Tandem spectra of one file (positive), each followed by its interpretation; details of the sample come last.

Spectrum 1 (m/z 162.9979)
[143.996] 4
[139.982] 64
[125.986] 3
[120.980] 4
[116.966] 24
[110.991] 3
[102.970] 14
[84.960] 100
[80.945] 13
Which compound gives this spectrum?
Reads as inorganic or metal-containing ion. This scan alone may not settle the call. Estimated probability 0.78. RT = 8.9 min

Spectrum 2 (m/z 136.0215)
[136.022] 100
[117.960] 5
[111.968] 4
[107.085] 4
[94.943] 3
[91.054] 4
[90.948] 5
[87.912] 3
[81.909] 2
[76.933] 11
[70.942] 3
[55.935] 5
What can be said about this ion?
Reads as inorganic or metal-containing ion. Estimated probability 0.80. RT = 8.9 min

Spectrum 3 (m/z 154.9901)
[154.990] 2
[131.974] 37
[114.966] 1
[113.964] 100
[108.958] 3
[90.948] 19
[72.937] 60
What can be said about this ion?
Reads as inorganic or metal-containing ion. Estimated probability 0.80. RT = 9.0 min

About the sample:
MS platform: Q Exactive
Run type: blank
Data set: ONR Primary - Rat - fecal
